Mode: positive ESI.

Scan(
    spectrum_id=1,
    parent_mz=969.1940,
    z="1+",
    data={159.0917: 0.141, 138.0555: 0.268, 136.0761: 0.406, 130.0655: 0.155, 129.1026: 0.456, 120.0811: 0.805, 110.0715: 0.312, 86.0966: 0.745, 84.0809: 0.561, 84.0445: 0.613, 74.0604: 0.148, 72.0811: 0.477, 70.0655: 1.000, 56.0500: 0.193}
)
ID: By mass alone: 159.0917 C10H11N2+, 138.0555 C7H8NO2+, 136.0761 C8H10NO+, 130.0655 C9H8N+, 129.1026 C6H13N2O+, 120.0811 C8H10N+, 110.0715 C5H8N3+, 86.0966 C5H12N+, 84.0809 C5H10N+, 84.0445 C4H6NO+, 74.0604 C3H8NO+, 72.0811 C4H10N+, 70.0655 C4H8N+, 56.0500 C3H6N+. Possible markers: 136.0761 (tyrosine immonium), 130.0655 (indole methylene), 120.0811 (phenylalanine immonium). Retention time: 262 s.

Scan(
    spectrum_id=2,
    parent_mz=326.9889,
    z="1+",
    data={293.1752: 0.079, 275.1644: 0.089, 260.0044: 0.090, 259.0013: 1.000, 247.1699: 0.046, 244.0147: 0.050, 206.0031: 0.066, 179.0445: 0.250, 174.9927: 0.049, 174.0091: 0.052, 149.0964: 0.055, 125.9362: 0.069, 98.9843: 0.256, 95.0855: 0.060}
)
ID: By mass alone: 95.0855 C7H11+. Retention time: 266 s.

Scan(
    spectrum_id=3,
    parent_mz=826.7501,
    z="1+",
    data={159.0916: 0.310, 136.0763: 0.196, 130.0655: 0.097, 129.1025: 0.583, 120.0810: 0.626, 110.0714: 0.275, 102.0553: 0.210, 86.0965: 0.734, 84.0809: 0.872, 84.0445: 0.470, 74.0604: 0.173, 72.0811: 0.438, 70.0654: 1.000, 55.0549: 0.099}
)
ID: By mass alone: 159.0916 C10H11N2+, 136.0763 C8H10NO+, 130.0655 C9H8N+, 129.1025 C6H13N2O+, 120.0810 C8H10N+, 110.0714 C5H8N3+, 102.0553 C4H8NO2+, 86.0965 C5H12N+, 84.0809 C5H10N+, 84.0445 C4H6NO+, 74.0604 C3H8NO+, 72.0811 C4H10N+, 70.0654 C4H8N+. Possible markers: 159.0916 (tryptophan immonium), 136.0763 (tyrosine immonium), 120.0810 (phenylalanine immonium). Retention time: 270 s.

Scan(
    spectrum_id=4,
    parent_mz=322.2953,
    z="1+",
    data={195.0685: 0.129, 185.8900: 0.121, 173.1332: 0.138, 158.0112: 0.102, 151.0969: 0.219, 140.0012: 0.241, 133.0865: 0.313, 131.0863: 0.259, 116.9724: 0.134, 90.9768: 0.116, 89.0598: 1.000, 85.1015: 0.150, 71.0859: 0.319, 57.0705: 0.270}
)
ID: C17H40NO4+; most likely C17H36O4 as [M+NH4]+. No structure assigned. Likely class: Organooxygen compounds. Confidence 0.87. Retention time: 301 s.
Chance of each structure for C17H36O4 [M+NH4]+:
2-[2-(2-undecoxyethoxy)ethoxy]ethanol, CCCCCCCCCCCOCCOCCOCCO (28%)
2-[2-[2-(9-methyldecoxy)ethoxy]ethoxy]ethanol, CC(C)CCCCCCCCOCCOCCOCCO (8%)
2-[2-[2-(8-methyldecoxy)ethoxy]ethoxy]ethanol, CCC(C)CCCCCCCOCCOCCOCCO (6%)
something else (58%)
Peak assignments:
57.0705 = C4H9+
71.0859 = C5H11+
85.1015 = C6H13+
151.0969 = C6H15O4+

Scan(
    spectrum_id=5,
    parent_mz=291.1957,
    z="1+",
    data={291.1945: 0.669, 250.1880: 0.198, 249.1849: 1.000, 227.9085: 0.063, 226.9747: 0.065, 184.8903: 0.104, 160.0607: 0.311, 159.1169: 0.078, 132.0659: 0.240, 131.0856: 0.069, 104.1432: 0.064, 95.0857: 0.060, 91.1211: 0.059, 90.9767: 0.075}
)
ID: C18H27O3+; most likely C18H26O3 as [M+H]+. No structure assigned. Confidence 0.81. Retention time: 311 s.
Chance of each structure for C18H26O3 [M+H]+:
Inocoterone acetate, CCC1=C2CCC3(C)C(OC(C)=O)CCC3C2CCC1=O (32%)
CCCC1=C2CCC3C(OC(C)=O)CCC3C2CCC1=O (9%)
C=C1CC(C)(C(C)(C)C)C(=O)C2C1C(C(C)=O)C2C(C)=O (8%)
COc1cc(C)c(OC(C)=O)c2c1C(C)CCC2C(C)C (6%)
something else (45%)
Peak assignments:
95.0857 = C7H11+
131.0856 = C10H11+
159.1169 = C12H15+
249.1849 = C16H25O2+ (C2H2O lost)
291.1945 = C18H27O3+ (precursor)

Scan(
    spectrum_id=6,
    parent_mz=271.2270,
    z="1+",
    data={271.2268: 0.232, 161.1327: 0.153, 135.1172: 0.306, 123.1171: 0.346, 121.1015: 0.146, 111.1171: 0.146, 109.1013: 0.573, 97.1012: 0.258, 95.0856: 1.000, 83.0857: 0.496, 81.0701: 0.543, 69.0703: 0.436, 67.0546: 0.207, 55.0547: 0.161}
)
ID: C16H31O3+; most likely C16H30O3 as [M+H]+. No structure assigned. Confidence 0.87. Retention time: 321 s.
Peak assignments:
55.0547 = C4H7+
67.0546 = C5H7+
69.0703 = C5H9+
81.0701 = C6H9+
83.0857 = C6H11+
95.0856 = C7H11+
97.1012 = C7H13+
109.1013 = C8H13+
111.1171 = C8H15+
121.1015 = C9H13+
123.1171 = C9H15+
135.1172 = C10H15+
271.2268 = C16H31O3+ (precursor)

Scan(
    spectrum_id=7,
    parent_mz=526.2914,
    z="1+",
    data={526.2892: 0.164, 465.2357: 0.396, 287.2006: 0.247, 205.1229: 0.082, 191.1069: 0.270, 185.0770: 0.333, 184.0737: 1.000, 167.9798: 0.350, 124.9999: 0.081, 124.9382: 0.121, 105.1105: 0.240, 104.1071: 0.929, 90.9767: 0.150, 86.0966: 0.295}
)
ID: By mass alone: 104.1071 C5H14NO+, 86.0966 C5H12N+. Possible markers: 104.1071 (choline). Retention time: 342 s.

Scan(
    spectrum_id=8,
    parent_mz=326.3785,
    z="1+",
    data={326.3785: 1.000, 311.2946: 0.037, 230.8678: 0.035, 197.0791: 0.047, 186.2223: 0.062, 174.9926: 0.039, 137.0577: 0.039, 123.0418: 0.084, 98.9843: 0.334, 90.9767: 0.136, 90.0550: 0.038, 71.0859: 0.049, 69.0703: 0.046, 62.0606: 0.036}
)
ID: Ion formula probably C22H48N+. A better scan would help confirm this. Retention time: 367 s.

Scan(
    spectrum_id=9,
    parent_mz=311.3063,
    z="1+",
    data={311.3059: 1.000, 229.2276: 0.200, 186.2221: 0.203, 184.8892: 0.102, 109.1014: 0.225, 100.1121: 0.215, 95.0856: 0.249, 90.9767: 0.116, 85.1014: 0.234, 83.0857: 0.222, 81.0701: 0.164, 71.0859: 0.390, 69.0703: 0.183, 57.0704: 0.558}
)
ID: Likely 1-cyclohexyl-3-dodecylurea, CCCCCCCCCCCCNC(=O)NC1CCCCC1 or a close isomer (C19H38N2O, [M+H]+). Confidence 0.78. Retention time: 389 s.
Chance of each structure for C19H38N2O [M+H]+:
1-cyclohexyl-3-dodecylurea, CCCCCCCCCCCCNC(=O)NC1CCCCC1 (47%)
something else (53%)
Peak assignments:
57.0704 = C4H9+
69.0703 = C5H9+
71.0859 = C5H11+
81.0701 = C6H9+
83.0857 = C6H11+
85.1014 = C6H13+
95.0856 = C7H11+
100.1121 = C6H14N+
109.1014 = C8H13+
186.2221 = C12H28N+
229.2276 = C13H29N2O+ (C6H10 lost)
311.3059 = C19H39N2O+ (precursor)

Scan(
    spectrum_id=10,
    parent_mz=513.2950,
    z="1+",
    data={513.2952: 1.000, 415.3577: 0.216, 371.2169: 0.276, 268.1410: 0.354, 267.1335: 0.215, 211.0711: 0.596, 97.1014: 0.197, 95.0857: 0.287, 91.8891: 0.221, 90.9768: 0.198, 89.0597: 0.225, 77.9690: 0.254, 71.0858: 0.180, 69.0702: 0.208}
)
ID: By mass alone: 97.1014 C7H13+, 95.0857 C7H11+, 89.0597 C4H9O2+, 71.0858 C5H11+, 69.0702 C5H9+. Possible markers: 89.0597 (polyethylene glycol unit). Retention time: 409 s.

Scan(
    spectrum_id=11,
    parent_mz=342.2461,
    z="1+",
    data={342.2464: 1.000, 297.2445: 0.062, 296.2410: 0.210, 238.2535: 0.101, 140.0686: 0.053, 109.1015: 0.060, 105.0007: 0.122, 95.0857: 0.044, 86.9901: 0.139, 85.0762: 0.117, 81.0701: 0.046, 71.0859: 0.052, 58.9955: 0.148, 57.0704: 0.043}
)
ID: C19H36NO2S+; most likely C19H35NO2S as [M+H]+. No structure assigned. Likely class: Carboxylic acids and derivatives. Confidence 0.77. Retention time: 414 s.
Chance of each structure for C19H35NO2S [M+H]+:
CCCCCCCCCCCCCCCC1=NC(C(=O)O)CS1 (in silico) (15%)
CCCCCCCC(CCCCCCC)C1=NC(C(=O)O)CS1 (in silico) (3%)
something else (82%)
Peak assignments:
57.0704 = C4H9+
58.9955 = C2H3S+
71.0859 = C5H11+
81.0701 = C6H9+
86.9901 = C3H3OS+
95.0857 = C7H11+
105.0007 = C3H5O2S+
109.1015 = C8H13+
238.2535 = C16H32N+
296.2410 = C18H34NS+ (CH2O2 lost)
342.2464 = C19H36NO2S+ (precursor)

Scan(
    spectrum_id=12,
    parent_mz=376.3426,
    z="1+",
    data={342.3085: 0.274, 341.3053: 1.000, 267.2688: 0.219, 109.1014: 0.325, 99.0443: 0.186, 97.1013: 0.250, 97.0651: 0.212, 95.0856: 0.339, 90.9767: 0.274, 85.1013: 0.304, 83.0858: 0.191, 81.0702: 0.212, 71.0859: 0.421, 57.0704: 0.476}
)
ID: Probably MG 18:0, C21H42O4, as [M+NH4]+. Confidence 0.77. Retention time: 424 s.
Peak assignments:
57.0704 = C4H9+
71.0859 = C5H11+
81.0702 = C6H9+
83.0858 = C6H11+
85.1013 = C6H13+
95.0856 = C7H11+
97.0651 = C6H9O+
97.1013 = C7H13+
99.0443 = C5H7O2+
109.1014 = C8H13+
267.2688 = C18H35O+
341.3053 = C21H41O3+ (H2O + NH3 lost)

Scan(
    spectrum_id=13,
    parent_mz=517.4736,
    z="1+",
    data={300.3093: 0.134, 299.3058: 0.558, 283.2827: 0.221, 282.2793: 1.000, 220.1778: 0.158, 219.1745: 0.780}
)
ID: Tentative formulas, best first: C33H61N2O2+, score 0.59. If right, neutral C33H60N2O2, [M+H]+. If C33H61N2O2+: main product ions: 299.3058 C18H39N2O+, 282.2793 C18H36NO+, 219.1745 C15H23O+. Retention time: 426 s.

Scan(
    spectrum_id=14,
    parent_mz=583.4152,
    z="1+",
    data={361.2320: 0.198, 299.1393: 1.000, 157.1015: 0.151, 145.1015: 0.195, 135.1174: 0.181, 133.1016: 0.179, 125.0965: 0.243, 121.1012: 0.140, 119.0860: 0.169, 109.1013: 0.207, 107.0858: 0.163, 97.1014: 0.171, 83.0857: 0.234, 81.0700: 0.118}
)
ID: C40H55O3+; most likely C40H54O3 as [M+H]+. No structure assigned. Likely class: Prenol lipids. A better scan would help confirm this. Confidence 0.86. Retention time: 430 s.
Peak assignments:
81.0700 = C6H9+
83.0857 = C6H11+
97.1014 = C7H13+
107.0858 = C8H11+
109.1013 = C8H13+
119.0860 = C9H11+
121.1012 = C9H13+
125.0965 = C8H13O+
133.1016 = C10H13+
135.1174 = C10H15+
145.1015 = C11H13+
157.1015 = C12H13+

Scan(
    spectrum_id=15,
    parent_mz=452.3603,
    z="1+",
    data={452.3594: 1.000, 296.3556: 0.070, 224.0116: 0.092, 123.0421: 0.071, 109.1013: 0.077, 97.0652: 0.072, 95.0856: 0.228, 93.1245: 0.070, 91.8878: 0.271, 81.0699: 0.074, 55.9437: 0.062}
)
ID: By mass alone: 109.1013 C8H13+, 97.0652 C6H9O+, 95.0856 C7H11+, 81.0699 C6H9+. Retention time: 441 s.

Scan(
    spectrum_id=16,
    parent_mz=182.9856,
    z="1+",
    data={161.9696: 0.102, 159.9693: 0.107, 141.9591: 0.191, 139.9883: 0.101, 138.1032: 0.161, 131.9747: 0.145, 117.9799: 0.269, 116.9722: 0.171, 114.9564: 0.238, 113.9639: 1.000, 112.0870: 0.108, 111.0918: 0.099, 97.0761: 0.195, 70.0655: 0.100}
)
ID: Reads as inorganic or metal-containing ion. Confidence 0.80. Retention time: 480 s.

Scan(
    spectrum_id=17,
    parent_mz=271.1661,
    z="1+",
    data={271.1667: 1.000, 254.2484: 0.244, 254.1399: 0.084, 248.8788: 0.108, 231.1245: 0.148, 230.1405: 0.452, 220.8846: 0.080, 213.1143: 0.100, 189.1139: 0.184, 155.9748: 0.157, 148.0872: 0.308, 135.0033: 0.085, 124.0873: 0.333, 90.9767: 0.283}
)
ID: Mass differences fit NH3 to 254.1399. By mass alone: 148.0872 C8H10N3+, 124.0873 C6H10N3+. Tentative formulas, best first: C14H19N6+, score 0.25. Retention time: 499 s.

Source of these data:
Organism or sample type: Homo sapiens
Acquired on: Q Exactive
Study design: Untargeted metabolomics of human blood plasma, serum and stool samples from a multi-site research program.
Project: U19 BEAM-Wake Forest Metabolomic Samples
Tags: Serum, Plasma, Fecal
Accession: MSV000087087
